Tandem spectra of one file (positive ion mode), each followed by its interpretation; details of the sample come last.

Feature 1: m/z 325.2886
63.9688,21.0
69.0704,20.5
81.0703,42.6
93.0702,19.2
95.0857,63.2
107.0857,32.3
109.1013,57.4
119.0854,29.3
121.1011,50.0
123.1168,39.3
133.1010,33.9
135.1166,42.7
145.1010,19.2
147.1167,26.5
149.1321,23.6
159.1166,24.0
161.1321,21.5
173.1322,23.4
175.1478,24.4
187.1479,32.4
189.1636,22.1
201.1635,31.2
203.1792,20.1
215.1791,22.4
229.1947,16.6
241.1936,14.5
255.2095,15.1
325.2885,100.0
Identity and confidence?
Small ions: 123.1168 C9H15+, 119.0854 C9H11+, 109.1013 C8H13+, 107.0857 C8H11+, 95.0857 C7H11+, 93.0702 C7H9+, 81.0703 C6H9+, 69.0704 C5H9+. No confident formula. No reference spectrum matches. Elutes at 461 s.

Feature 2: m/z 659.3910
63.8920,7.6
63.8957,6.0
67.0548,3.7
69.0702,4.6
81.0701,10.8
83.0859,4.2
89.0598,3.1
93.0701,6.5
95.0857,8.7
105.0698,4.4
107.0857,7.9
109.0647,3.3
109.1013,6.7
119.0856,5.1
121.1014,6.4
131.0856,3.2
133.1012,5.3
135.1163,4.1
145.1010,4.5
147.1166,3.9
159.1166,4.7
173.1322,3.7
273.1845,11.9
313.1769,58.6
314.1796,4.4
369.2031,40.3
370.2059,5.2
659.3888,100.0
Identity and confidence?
Small ions: 131.0856 C10H11+, 119.0856 C9H11+, 109.1013 C8H13+, 107.0857 C8H11+, 105.0698 C8H9+, 95.0857 C7H11+, 93.0701 C7H9+, 89.0598 C4H9O2+, 83.0859 C6H11+, 81.0701 C6H9+, 69.0702 C5H9+, 67.0548 C5H7+. No confident formula. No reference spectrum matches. Elutes at 470 s.

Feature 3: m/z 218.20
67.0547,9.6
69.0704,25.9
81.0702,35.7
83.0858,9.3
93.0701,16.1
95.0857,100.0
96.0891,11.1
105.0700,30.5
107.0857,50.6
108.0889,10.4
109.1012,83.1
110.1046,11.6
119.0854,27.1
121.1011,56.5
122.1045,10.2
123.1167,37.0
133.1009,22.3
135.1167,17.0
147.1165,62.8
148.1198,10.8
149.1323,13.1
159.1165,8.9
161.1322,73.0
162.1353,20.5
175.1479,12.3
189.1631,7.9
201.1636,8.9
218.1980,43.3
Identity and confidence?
Ion formula probably C16H25+. The selected precursor is its M+1 isotope peak. (p = 0.84). Elutes at 507 s.

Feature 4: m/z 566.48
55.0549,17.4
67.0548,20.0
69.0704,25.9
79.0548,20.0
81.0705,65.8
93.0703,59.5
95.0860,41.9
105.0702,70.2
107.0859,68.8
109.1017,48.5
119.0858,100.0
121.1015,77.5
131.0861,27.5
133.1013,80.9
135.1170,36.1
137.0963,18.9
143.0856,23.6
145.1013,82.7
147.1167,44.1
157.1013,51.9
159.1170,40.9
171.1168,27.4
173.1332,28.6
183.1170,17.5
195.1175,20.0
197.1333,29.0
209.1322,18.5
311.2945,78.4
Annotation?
Small ions: 173.1332 C13H17+, 171.1168 C13H15+, 157.1013 C12H13+, 143.0856 C11H11+, 131.0861 C10H11+, 119.0858 C9H11+, 109.1017 C8H13+, 107.0859 C8H11+, 105.0702 C8H9+, 95.0860 C7H11+, 93.0703 C7H9+, 81.0705 C6H9+, 79.0548 C6H7+, 69.0704 C5H9+, 67.0548 C5H7+, 55.0549 C4H7+. No confident formula. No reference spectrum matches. Elutes at 512 s.

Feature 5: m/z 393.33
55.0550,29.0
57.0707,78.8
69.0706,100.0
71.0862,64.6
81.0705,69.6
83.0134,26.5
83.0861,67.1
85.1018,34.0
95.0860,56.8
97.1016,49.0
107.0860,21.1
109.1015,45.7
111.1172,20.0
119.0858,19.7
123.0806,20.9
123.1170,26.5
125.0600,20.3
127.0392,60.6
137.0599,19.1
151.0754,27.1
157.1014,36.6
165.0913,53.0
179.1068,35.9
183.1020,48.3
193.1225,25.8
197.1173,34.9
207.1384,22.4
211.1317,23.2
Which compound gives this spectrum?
Small ions: 157.1014 C12H13+, 123.1170 C9H15+, 119.0858 C9H11+, 111.1172 C8H15+, 109.1015 C8H13+, 107.0860 C8H11+, 97.1016 C7H13+, 95.0860 C7H11+, 85.1018 C6H13+, 83.0861 C6H11+, 83.0134 C4H3O2+, 81.0705 C6H9+, 71.0862 C5H11+, 69.0706 C5H9+, 57.0707 C4H9+, 55.0550 C4H7+. No confident formula. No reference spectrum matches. Elutes at 519 s.

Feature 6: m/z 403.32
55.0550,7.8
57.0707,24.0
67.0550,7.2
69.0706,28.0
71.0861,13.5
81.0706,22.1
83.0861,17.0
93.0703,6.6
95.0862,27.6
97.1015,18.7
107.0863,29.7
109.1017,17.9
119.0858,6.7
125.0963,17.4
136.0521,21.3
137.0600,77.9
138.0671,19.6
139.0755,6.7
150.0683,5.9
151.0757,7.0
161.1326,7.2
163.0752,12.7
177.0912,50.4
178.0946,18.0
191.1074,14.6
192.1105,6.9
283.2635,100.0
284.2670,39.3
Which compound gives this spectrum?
Small ions: 161.1326 C12H17+, 119.0858 C9H11+, 109.1017 C8H13+, 107.0863 C8H11+, 97.1015 C7H13+, 95.0862 C7H11+, 93.0703 C7H9+, 83.0861 C6H11+, 81.0706 C6H9+, 71.0861 C5H11+, 69.0706 C5H9+, 67.0550 C5H7+, 57.0707 C4H9+, 55.0550 C4H7+. No confident formula. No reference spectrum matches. Elutes at 520 s.

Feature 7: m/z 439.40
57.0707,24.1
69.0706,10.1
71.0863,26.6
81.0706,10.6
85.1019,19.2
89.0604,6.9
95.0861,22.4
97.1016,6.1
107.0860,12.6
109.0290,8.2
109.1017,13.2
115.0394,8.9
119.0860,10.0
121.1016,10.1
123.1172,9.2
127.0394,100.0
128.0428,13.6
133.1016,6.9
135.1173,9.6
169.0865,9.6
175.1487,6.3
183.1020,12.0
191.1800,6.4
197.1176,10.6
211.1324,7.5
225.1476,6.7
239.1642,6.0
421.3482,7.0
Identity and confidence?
Small ions: 123.1172 C9H15+, 119.0860 C9H11+, 115.0394 C5H7O3+, 109.1017 C8H13+, 107.0860 C8H11+, 97.1016 C7H13+, 95.0861 C7H11+, 89.0604 C4H9O2+, 85.1019 C6H13+, 81.0706 C6H9+, 71.0863 C5H11+, 69.0706 C5H9+, 57.0707 C4H9+. No confident formula. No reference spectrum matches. Elutes at 524 s.

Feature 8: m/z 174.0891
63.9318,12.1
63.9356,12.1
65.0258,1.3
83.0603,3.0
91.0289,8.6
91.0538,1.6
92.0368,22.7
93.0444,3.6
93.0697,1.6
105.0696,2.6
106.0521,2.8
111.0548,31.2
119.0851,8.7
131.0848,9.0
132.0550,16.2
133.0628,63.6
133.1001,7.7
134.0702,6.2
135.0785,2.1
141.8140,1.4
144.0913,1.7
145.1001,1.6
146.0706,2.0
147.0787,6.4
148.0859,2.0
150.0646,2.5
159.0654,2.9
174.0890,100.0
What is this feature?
No confident formula. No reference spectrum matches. Elutes at 533 s.

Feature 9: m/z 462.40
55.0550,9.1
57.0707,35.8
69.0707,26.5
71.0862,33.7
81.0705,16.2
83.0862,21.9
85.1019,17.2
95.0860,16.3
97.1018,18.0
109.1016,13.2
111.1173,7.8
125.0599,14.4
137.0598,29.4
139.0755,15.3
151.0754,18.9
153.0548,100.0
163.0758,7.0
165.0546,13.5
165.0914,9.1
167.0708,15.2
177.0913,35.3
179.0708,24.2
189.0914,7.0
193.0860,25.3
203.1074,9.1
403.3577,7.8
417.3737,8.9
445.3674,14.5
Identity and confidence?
Small ions: 111.1173 C8H15+, 109.1016 C8H13+, 97.1018 C7H13+, 95.0860 C7H11+, 85.1019 C6H13+, 83.0862 C6H11+, 81.0705 C6H9+, 71.0862 C5H11+, 69.0707 C5H9+, 57.0707 C4H9+, 55.0550 C4H7+. No confident formula. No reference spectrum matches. Elutes at 535 s.

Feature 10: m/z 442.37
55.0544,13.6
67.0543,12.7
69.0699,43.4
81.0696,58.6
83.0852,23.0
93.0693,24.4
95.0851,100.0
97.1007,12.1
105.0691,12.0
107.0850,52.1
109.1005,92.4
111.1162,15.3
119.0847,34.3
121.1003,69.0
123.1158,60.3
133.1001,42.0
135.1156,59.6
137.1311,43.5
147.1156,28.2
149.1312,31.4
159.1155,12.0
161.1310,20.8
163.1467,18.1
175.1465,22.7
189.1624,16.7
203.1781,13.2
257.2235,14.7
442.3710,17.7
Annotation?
Small ions: 111.1162 C8H15+, 97.1007 C7H13+, 95.0851 C7H11+, 83.0852 C6H11+, 81.0696 C6H9+, 69.0699 C5H9+, 67.0543 C5H7+, 55.0544 C4H7+. No confident formula. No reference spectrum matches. Elutes at 540 s.

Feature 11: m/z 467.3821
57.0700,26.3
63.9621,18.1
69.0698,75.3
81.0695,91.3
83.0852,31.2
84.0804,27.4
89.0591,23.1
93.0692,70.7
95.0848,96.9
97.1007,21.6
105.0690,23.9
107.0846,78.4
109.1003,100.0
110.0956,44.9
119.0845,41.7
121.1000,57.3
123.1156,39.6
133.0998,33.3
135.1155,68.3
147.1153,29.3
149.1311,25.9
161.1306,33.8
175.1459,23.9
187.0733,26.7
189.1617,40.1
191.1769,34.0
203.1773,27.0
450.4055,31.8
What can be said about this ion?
Small ions: 97.1007 C7H13+, 89.0591 C4H9O2+, 84.0804 C5H10N+, 83.0852 C6H11+, 81.0695 C6H9+, 69.0698 C5H9+, 57.0700 C4H9+. Commonly read as 89.0591 (polyethylene glycol unit), 84.0804 (lysine or pipecolate immonium), though other structures fit. No confident formula. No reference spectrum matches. Elutes at 540 s.

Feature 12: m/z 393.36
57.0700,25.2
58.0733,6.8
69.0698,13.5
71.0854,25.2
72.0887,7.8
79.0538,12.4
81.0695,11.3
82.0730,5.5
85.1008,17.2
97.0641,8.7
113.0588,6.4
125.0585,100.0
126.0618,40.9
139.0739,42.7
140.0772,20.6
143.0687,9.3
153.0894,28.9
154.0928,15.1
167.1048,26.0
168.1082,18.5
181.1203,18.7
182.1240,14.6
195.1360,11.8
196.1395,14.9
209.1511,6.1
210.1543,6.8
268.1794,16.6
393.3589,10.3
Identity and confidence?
Small ions: 85.1008 C6H13+, 81.0695 C6H9+, 79.0538 C6H7+, 71.0854 C5H11+, 69.0698 C5H9+, 57.0700 C4H9+. No confident formula. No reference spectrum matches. Elutes at 541 s.

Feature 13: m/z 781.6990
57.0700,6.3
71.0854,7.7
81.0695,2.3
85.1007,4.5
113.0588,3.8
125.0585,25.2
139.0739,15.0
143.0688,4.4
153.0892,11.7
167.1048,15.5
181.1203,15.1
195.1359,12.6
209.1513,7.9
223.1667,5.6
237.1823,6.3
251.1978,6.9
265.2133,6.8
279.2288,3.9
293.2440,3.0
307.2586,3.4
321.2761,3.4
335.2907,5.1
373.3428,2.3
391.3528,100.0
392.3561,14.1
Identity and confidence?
Possibly a dimer of the ion at 391.3528. Small ions: 71.0854 C5H11+, 57.0700 C4H9+. No confident formula. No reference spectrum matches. Elutes at 541 s.

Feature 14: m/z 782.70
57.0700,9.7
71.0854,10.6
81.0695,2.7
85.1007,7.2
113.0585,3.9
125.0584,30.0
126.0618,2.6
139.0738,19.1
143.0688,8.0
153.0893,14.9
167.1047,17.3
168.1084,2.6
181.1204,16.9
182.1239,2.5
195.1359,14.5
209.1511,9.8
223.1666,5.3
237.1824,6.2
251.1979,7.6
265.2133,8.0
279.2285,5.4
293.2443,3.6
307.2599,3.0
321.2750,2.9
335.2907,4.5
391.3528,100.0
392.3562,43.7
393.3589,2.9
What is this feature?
Small ions: 85.1007 C6H13+, 71.0854 C5H11+, 57.0700 C4H9+. No confident formula. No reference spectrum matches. Elutes at 541 s.

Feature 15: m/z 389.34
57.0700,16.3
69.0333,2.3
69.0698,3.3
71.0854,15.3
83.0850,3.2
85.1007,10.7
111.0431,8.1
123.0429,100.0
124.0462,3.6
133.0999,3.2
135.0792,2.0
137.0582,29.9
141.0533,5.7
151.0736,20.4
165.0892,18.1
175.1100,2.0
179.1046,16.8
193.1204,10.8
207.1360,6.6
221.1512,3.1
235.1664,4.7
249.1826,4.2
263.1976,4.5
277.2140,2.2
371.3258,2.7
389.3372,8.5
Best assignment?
Small ions: 85.1007 C6H13+, 71.0854 C5H11+, 57.0700 C4H9+. No confident formula. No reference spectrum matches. Elutes at 543 s.

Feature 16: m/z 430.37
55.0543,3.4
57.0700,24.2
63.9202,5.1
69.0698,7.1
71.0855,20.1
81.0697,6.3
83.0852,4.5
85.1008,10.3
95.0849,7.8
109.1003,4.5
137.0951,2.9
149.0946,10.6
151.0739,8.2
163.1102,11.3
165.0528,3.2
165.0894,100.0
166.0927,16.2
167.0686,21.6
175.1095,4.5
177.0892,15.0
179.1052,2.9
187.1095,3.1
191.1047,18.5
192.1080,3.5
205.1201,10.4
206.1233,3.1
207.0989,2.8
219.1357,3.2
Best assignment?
Small ions: 85.1008 C6H13+, 81.0697 C6H9+, 71.0855 C5H11+, 69.0698 C5H9+, 57.0700 C4H9+. No confident formula. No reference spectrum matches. Elutes at 544 s.

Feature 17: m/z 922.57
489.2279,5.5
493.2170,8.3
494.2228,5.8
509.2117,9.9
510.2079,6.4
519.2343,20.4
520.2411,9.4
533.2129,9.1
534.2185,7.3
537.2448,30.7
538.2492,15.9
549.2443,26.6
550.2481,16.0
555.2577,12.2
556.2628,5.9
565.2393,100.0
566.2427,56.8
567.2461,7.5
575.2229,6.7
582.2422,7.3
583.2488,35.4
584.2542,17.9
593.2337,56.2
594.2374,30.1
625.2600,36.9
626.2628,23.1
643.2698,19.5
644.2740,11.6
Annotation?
Ion formula probably C55H77N4O8+. The selected precursor is its M+1 isotope peak. (p = 0.61). Elutes at 544 s.

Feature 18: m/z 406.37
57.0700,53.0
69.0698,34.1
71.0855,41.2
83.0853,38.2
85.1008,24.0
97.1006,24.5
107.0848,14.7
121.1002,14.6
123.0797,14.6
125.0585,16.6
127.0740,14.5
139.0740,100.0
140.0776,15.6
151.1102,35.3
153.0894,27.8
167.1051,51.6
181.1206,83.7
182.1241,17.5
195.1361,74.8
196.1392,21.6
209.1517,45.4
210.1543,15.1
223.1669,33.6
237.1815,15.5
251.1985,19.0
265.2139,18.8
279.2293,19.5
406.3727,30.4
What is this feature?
Small ions: 97.1006 C7H13+, 85.1008 C6H13+, 83.0853 C6H11+, 71.0855 C5H11+, 69.0698 C5H9+, 57.0700 C4H9+. No confident formula. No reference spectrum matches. Elutes at 544 s.

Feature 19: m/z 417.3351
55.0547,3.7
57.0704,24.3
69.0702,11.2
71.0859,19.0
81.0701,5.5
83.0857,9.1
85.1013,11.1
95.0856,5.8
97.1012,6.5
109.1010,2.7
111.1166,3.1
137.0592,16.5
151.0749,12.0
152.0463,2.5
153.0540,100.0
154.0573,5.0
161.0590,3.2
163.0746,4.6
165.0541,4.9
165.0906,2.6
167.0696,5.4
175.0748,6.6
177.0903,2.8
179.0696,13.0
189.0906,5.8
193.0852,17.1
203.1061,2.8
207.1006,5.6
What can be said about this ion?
Small ions: 97.1012 C7H13+, 95.0856 C7H11+, 85.1013 C6H13+, 83.0857 C6H11+, 81.0701 C6H9+, 71.0859 C5H11+, 69.0702 C5H9+, 57.0704 C4H9+. No confident formula. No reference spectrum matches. Elutes at 546 s.

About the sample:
Organism: Euphorbiaceae
Instrument: Q-Exactive Plus
Preparation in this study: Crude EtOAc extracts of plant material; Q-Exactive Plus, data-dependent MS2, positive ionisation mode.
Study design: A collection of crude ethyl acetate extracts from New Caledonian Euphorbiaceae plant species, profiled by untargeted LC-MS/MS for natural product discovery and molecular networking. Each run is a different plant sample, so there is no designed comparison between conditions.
Method: Q-Exactive Plus, ddMS2, positive mode
Material: plant crude extract
Setting: New Caledonia
Extract: ethyl acetate
Project: New Caledonian Euphorbiaceae part1
Tags: euphorbiaceae, new-caledonia
MassIVE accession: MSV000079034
